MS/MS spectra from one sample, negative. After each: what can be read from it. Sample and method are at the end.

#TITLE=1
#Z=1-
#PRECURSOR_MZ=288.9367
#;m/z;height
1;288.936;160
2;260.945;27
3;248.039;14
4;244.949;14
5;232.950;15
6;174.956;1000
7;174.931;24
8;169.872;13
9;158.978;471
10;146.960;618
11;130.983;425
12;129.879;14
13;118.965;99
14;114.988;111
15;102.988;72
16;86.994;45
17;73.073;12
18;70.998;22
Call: Reads as inorganic or metal-containing ion. tR 1.1 min. Collision energy 40.

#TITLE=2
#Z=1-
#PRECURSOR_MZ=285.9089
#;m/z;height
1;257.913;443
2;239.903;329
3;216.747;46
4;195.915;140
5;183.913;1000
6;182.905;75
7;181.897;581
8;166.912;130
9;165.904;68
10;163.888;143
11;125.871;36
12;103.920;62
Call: Reads as inorganic or metal-containing ion. tR 1.1 min. Collision energy 40.

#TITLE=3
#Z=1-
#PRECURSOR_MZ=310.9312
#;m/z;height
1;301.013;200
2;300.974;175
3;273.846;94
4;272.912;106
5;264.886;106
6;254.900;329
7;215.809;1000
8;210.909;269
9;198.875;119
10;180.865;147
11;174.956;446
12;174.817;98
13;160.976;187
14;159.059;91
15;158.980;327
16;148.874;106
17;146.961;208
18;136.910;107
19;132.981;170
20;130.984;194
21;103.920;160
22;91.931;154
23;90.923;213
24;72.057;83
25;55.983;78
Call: Reads as inorganic or metal-containing ion. The spectrum may be mixed. tR 1.1 min. Collision energy 40.

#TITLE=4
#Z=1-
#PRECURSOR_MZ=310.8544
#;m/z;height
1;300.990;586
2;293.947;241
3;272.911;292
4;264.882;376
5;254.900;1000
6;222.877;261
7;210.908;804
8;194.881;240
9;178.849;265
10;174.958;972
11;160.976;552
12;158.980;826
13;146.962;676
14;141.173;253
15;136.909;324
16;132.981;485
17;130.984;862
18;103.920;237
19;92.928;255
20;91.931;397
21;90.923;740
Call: Reads as inorganic or metal-containing ion. The spectrum may be mixed. tR 1.1 min. Collision energy 40.

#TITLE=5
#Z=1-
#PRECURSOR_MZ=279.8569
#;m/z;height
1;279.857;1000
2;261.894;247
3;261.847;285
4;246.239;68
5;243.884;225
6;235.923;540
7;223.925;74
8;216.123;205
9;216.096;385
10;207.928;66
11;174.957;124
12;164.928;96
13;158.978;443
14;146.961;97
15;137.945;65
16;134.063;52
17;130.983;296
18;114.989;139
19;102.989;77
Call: Reads as inorganic or metal-containing ion. tR 1.1 min. Collision energy 40.

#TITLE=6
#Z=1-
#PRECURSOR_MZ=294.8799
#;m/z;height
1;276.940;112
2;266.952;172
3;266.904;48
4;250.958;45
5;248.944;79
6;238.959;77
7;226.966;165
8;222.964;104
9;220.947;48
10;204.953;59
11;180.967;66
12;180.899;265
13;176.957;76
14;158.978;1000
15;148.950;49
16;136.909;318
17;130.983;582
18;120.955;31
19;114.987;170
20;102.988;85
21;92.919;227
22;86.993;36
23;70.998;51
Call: Reads as inorganic or metal-containing ion. The spectrum may be mixed. tR 1.1 min. Collision energy 40.

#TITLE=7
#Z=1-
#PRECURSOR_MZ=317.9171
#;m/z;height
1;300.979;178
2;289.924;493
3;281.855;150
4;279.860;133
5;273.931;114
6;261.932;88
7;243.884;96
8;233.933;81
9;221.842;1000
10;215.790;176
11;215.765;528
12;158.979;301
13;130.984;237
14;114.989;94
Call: Reads as inorganic or metal-containing ion. The spectrum may be mixed. tR 1.1 min. Collision energy 40.

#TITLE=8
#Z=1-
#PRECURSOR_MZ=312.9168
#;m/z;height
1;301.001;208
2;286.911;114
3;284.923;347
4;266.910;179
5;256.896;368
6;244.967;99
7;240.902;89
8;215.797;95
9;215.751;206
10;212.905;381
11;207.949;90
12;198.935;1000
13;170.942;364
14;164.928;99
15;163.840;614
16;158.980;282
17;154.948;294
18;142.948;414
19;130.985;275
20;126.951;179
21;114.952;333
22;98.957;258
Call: Reads as inorganic or metal-containing ion. tR 1.1 min. Collision energy 40.

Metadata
Species: Triticum aestivum
MS platform: Thermo Q Exactive HF-X Orbitrap
Extract: 80% methanol
Strain: Zhengmai 7698
Method: negative polarity, C18
Material: grain
This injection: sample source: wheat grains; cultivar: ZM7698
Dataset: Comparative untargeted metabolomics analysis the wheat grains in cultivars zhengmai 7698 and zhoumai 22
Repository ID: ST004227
